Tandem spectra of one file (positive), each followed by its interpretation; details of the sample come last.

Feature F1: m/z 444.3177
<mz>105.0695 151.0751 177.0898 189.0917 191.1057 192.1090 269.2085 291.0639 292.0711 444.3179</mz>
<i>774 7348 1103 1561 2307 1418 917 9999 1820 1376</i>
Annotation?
Best ion formula, uncertain: C28H43O4+. The selected precursor is its M+1 isotope peak. tR 11.1 min.

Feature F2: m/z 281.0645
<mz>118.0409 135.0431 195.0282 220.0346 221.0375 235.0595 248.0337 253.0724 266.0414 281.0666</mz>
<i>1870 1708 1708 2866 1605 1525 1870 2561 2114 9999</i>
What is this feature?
Mass differences fit CH2O2 to 235.0595. tR 13.7 min.

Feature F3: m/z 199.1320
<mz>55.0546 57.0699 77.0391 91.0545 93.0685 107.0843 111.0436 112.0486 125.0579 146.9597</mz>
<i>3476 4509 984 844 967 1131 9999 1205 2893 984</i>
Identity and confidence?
Ion formula C11H19O3+; adduct and structure open. A better scan would help confirm this. Confidence 0.97. tR 13.0 min.
Fragment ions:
  m/z 55.0546 C4H7+
  m/z 57.0699 C4H9+
  m/z 77.0391 C6H5+
  m/z 91.0545 C7H7+
  m/z 107.0843 C8H11+
  m/z 111.0436 C6H7O2+

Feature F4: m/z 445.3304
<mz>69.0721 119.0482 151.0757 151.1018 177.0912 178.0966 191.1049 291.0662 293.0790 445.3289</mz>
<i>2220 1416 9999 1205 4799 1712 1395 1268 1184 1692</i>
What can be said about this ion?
Best ion formula, uncertain: C28H45O4+. Confidence 0.84. tR 11.8 min.
Fragment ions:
  m/z 119.0482 C8H7O+
  m/z 151.0757 C9H11O2+
  m/z 177.0912 C11H13O2+
  m/z 445.3289 precursor

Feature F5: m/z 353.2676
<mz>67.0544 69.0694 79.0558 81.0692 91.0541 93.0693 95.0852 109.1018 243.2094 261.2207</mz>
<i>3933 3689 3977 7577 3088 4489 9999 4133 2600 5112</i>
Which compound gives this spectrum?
Likely the lipid MG 18:3 (C21H36O4, [M+H]+). Confidence 0.89. tR 16.0 min.
Fragment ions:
  m/z 67.0544 C5H7+
  m/z 69.0694 C5H9+
  m/z 81.0692 C6H9+
  m/z 91.0541 C7H7+
  m/z 93.0693 C7H9+
  m/z 95.0852 C7H11+
  m/z 109.1018 C8H13+
  m/z 243.2094 C18H27+
  m/z 261.2207 C18H29O+

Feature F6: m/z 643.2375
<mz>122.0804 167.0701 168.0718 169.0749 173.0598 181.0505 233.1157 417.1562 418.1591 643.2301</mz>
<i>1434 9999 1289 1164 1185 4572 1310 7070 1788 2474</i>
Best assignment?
Best ion formula, uncertain: C33H39O13+. A better scan would help confirm this. tR 9.2 min.

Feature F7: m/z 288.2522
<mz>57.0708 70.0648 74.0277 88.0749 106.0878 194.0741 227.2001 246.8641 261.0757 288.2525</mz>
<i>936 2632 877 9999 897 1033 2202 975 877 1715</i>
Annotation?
Tentatively Lauryl diethanolamide, CCCCCCCCCCCC(=O)N(CCO)CCO or a related isomer (C16H33NO3, [M+H]+). Confidence 0.63. tR 12.9 min.
Fragment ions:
  m/z 70.0648 C4H8N+
  m/z 88.0749 C4H10NO+
  m/z 227.2001 C14H27O2+
  m/z 288.2525 precursor
Possible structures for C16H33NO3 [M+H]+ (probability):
  0.43 Lauryl diethanolamide, CCCCCCCCCCCC(=O)N(CCO)CCO
  0.57 something else

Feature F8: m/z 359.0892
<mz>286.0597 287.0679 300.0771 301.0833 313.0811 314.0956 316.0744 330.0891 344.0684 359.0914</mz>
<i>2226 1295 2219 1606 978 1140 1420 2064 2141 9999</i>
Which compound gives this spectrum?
Best ion formula, uncertain: C22H15O5+. A better scan would help confirm this. tR 16.7 min.

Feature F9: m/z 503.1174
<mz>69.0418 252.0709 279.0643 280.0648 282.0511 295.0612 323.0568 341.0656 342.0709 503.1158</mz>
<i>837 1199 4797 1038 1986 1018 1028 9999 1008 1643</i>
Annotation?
Best ion formula, uncertain: C24H23O12+. A better scan would help confirm this. Confidence 0.74. tR 9.3 min.
Fragment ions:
  m/z 279.0643 C17H11O4+
  m/z 282.0511 C16H10O5+•
  m/z 341.0656 C18H13O7+
  m/z 503.1158 precursor
Possible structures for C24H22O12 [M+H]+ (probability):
  0.10 O=C(O)C1=CC2=C(OC3OC(CO)C(O)C(O)C3O)C(c3ccc(O)cc3)Oc3cc(O)cc(c32)O1
  0.09 Cc1cc2c(OC3OC(CO)C(O)C(O)C3O)c(-c3cc(O)c(O)c(O)c3)oc3cc(=O)cc(o1)c32
  0.81 something else

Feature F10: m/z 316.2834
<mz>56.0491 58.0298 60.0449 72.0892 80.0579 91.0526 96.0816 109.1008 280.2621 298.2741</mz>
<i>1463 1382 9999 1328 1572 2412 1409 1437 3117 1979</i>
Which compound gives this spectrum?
Ion C18H38NO3+, likely [M+H]+ of C18H37NO3; structure open. Confidence 0.73. tR 13.6 min.
Fragment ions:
  m/z 56.0491 C3H6N+
  m/z 60.0449 C2H6NO+
  m/z 109.1008 C8H13+
  m/z 280.2621 C18H34NO+
  m/z 298.2741 C18H36NO2+

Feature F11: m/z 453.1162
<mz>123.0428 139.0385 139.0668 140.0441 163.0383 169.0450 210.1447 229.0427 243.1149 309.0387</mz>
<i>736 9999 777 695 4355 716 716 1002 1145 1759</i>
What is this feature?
Best ion formula, uncertain: C24H21O9+. A better scan would help confirm this. Confidence 0.78. tR 8.7 min.
Fragment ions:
  m/z 123.0428 C7H7O2+
  m/z 139.0385 C7H7O3+
  m/z 163.0383 C9H7O3+
  m/z 243.1149 C19H15+
  m/z 309.0387 C17H9O6+
Possible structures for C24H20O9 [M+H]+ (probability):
  0.17 CC(=O)Oc1ccccc1C(=O)OC1Cc2c(O)cc(O)cc2OC1c1ccc(O)c(O)c1
  0.10 Epigallocatechin 3-O-p-coumarate, O=C(C=Cc1ccc(O)cc1)OC1Cc2c(O)cc(O)cc2OC1c1cc(O)c(O)c(O)c1
  0.03 O=C(C=Cc1ccccc1O)OC1Cc2c(O)cc(O)cc2OC1c1cc(O)c(O)c(O)c1
  0.03 Cc1c(O)cc(C=CC(=O)O)c2cc(C3Oc4cc(O)cc(O)c4CC3O)cc(=O)c(O)c12
  0.67 something else

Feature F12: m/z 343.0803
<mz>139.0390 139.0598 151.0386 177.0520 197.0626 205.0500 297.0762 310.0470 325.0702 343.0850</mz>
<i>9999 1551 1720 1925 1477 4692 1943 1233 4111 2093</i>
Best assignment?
Best ion formula, uncertain: C18H15O7+. Confidence 0.86. tR 8.5 min.
Fragment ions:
  m/z 139.0390 C7H7O3+
  m/z 151.0386 C8H7O3+
  m/z 297.0762 C17H13O5+
  m/z 310.0470 C17H10O6+•
  m/z 325.0702 C18H13O6+

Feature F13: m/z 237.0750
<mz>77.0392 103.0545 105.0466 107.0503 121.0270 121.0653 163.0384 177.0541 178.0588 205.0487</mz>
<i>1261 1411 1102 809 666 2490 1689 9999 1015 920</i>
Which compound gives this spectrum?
Ion C12H13O5+, likely [M+H]+ of C12H12O5; structure open. A better scan would help confirm this. Confidence 0.91. tR 9.6 min.
Fragment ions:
  m/z 77.0392 C6H5+
  m/z 103.0545 C8H7+
  m/z 121.0270 C7H5O2+
  m/z 121.0653 C8H9O+
  m/z 163.0384 C9H7O3+
  m/z 177.0541 C10H9O3+
  m/z 205.0487 C11H9O4+

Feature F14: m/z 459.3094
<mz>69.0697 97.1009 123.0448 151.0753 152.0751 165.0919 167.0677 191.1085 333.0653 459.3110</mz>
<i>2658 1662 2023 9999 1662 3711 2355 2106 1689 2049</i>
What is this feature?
Best ion formula, uncertain: C28H43O5+. tR 11.3 min.

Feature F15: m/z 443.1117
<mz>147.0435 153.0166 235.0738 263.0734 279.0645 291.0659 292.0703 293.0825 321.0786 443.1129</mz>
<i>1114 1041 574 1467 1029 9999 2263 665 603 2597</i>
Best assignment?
Unknown. tR 12.4 min.

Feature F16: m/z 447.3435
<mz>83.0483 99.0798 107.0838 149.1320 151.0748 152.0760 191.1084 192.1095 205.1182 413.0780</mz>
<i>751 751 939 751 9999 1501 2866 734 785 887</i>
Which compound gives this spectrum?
Ion C28H47O4+, likely [M+H]+ of C28H46O4; structure open. A better scan would help confirm this. Confidence 0.77. tR 10.9 min.
Fragment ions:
  m/z 83.0483 C5H7O+
  m/z 99.0798 C6H11O+
  m/z 149.1320 C11H17+
  m/z 151.0748 C9H11O2+
Possible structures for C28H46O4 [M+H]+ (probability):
  0.16 13'-Carboxy-gamma-tocopherol, Cc1c(O)cc2c(c1C)OC(C)(CCCC(C)CCCC(C)CCCC(C)C(=O)O)CC2
  0.84 something else

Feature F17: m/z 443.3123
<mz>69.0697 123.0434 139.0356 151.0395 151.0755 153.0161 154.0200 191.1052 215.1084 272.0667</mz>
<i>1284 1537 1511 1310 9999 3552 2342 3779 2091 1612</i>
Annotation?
Best ion formula, uncertain: C28H43O4+. A better scan would help confirm this. tR 9.7 min.

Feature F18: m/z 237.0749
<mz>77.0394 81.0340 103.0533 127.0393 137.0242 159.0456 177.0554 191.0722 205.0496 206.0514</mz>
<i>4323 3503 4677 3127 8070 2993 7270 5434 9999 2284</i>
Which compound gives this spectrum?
Ion formula C12H13O5+; adduct and structure open. A better scan would help confirm this. tR 9.2 min.

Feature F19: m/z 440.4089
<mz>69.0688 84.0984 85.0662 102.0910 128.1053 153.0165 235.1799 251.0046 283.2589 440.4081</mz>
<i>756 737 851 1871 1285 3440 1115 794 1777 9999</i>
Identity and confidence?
Best ion formula, uncertain: C27H54NO3+. A better scan would help confirm this. tR 17.9 min.

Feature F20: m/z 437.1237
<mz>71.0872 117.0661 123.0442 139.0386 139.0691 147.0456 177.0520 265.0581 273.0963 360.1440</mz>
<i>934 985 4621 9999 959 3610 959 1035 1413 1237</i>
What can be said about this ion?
Ion C24H21O8+, likely [M+H]+ of C24H20O8; structure open. A better scan would help confirm this. Confidence 0.74. tR 9.5 min.
Fragment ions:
  m/z 123.0442 C7H7O2+
  m/z 139.0386 C7H7O3+

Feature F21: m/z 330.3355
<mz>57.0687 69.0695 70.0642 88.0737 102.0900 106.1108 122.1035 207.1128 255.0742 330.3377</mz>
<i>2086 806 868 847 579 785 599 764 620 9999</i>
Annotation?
Fragments with one fitting formula: 70.0642 C4H8N+, 69.0695 C5H9+. Commonly read as 70.0642 (proline immonium), though other structures fit. tR 15.9 min.

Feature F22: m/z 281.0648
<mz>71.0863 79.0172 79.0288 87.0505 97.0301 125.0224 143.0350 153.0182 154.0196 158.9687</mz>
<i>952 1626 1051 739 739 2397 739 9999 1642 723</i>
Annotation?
Ion C13H13O7+, likely [M+H]+ of C13H12O7; structure open. Likely class: Benzene and substituted derivatives. Confidence 0.75. tR 9.1 min.
Fragment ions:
  m/z 79.0172 C5H3O+
  m/z 125.0224 C6H5O3+
  m/z 153.0182 C7H5O4+

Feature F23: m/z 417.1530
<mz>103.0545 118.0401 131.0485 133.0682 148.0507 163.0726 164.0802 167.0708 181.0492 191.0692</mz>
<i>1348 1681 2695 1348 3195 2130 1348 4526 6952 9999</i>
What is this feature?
Best ion formula, uncertain: C22H25O8+. Confidence 0.80. tR 8.8 min.
Fragment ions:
  m/z 103.0545 C8H7+
  m/z 118.0401 C8H6O+•
  m/z 131.0485 C9H7O+
  m/z 148.0507 C9H8O2+•
  m/z 181.0492 C9H9O4+
  m/z 191.0692 C11H11O3+

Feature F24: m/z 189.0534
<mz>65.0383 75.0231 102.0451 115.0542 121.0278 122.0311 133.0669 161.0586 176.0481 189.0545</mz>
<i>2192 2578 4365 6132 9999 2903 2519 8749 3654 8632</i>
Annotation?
Tentatively Plumbagin, CC1=CC(=O)c2c(O)cccc2C1=O or a related isomer (C11H8O3, [M+H]+). Confidence 0.52. tR 9.4 min.
Fragment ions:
  m/z 65.0383 C5H5+
  m/z 102.0451 C8H6+•
  m/z 115.0542 C9H7+
  m/z 121.0278 C7H5O2+
  m/z 161.0586 C10H9O2+
  m/z 189.0545 precursor
Possible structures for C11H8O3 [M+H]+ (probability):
  0.32 Plumbagin, CC1=CC(=O)c2c(O)cccc2C1=O
  0.07 Isoplumbagin, CC1=CC(=O)c2cccc(O)c2C1=O
  0.61 something else

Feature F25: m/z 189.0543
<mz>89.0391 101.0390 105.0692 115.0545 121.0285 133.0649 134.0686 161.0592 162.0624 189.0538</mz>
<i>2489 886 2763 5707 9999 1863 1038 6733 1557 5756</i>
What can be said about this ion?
Likely Plumbagin, CC1=CC(=O)c2c(O)cccc2C1=O or a close isomer (C11H8O3, [M+H]+). Confidence 0.74. tR 12.5 min.
Fragment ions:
  m/z 89.0391 C7H5+
  m/z 101.0390 C8H5+
  m/z 105.0692 C8H9+
  m/z 115.0545 C9H7+
  m/z 121.0285 C7H5O2+
  m/z 133.0649 C9H9O+
  m/z 161.0592 C10H9O2+
  m/z 189.0538 precursor
Possible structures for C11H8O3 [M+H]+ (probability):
  0.38 Plumbagin, CC1=CC(=O)c2c(O)cccc2C1=O
  0.07 Isoplumbagin, CC1=CC(=O)c2cccc(O)c2C1=O
  0.55 something else

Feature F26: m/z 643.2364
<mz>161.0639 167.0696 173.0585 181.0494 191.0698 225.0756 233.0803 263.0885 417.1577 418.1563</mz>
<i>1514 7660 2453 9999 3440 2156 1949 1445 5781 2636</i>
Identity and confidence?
Ion C33H39O13+, likely [M+H]+ of C33H38O13; structure open. Likely class: Furanoid lignans. Confidence 0.83. tR 11.6 min.
Fragment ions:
  m/z 167.0696 C9H11O3+
  m/z 173.0585 C11H9O2+
  m/z 181.0494 C9H9O4+
  m/z 191.0698 C11H11O3+
  m/z 225.0756 C11H13O5+
  m/z 233.0803 C13H13O4+
  m/z 417.1577 C15H29O13+

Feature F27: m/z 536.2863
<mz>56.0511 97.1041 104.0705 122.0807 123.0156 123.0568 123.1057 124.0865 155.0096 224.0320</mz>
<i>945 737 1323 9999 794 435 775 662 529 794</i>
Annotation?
Fragments with one fitting formula: 124.0865 C6H10N3+, 122.0807 C4H12NO3+, 104.0705 C4H10NO2+. tR 16.2 min.

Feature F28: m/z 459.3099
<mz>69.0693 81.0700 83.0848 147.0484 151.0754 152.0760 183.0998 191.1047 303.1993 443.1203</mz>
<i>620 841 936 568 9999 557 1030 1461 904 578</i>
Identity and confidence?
Best ion formula, uncertain: C28H43O5+. Confidence 0.63. tR 11.8 min.
Fragment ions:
  m/z 69.0693 C5H9+
  m/z 81.0700 C6H9+
  m/z 83.0848 C6H11+
  m/z 151.0754 C9H11O2+

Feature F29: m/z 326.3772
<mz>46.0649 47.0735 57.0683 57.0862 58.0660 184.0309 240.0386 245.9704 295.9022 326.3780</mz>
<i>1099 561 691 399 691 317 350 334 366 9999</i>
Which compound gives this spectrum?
Ion formula C22H48N+; adduct and structure open. tR 18.0 min.

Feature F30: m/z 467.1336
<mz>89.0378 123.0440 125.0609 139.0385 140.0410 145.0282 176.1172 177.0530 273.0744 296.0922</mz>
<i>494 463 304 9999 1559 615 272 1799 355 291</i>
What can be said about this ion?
Best ion formula, uncertain: C25H23O9+. A better scan would help confirm this. Confidence 0.75. tR 9.8 min.
Fragment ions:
  m/z 89.0378 C7H5+
  m/z 123.0440 C7H7O2+
  m/z 139.0385 C7H7O3+
  m/z 145.0282 C9H5O2+

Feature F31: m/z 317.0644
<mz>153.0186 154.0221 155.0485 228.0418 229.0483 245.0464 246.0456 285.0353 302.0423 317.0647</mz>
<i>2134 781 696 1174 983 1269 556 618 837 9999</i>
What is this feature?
Ion formula C16H13O7+; adduct and structure open. tR 8.8 min.

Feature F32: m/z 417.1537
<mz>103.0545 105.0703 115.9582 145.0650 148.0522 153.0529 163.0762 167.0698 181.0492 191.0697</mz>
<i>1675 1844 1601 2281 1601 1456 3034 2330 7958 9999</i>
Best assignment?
Best ion formula, uncertain: C22H25O8+. Confidence 0.60. tR 10.7 min.
Fragment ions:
  m/z 103.0545 C8H7+
  m/z 105.0703 C8H9+
  m/z 145.0650 C10H9O+
  m/z 148.0522 C9H8O2+•
  m/z 167.0698 C9H11O3+
  m/z 181.0492 C9H9O4+
  m/z 191.0697 C11H11O3+

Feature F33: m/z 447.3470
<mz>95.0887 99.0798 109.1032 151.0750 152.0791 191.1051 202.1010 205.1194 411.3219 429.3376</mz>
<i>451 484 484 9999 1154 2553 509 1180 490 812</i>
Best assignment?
Ion C28H47O4+, likely [M+H]+ of C28H46O4; structure open. A better scan would help confirm this. Confidence 0.74. tR 11.3 min.
Fragment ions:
  m/z 99.0798 C6H11O+
  m/z 151.0750 C9H11O2+
  m/z 191.1051 C12H15O2+
Possible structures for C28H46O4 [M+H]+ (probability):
  0.13 13'-Carboxy-gamma-tocopherol, Cc1c(O)cc2c(c1C)OC(C)(CCCC(C)CCCC(C)CCCC(C)C(=O)O)CC2
  0.87 something else

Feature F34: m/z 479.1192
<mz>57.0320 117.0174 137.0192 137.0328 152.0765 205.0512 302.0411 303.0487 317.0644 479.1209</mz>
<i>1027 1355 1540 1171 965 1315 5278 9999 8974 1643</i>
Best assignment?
Ion formula C22H23O12+; adduct and structure open. A better scan would help confirm this. Confidence 0.93. tR 8.4 min.
Fragment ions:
  m/z 117.0174 C4H5O4+
  m/z 302.0411 C15H10O7+•
  m/z 303.0487 C15H11O7+
  m/z 317.0644 C16H13O7+
  m/z 479.1209 precursor

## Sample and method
Organism: Nepenthes x ventrata
Acquired on: Bruker Daltonics maXis series
Sample metadata: extract: polar (methanol buffer); time: 72 h; treatment: fed Drosophila melanogaster; material: leaf blade; method: concentrated injection, positive mode
Study: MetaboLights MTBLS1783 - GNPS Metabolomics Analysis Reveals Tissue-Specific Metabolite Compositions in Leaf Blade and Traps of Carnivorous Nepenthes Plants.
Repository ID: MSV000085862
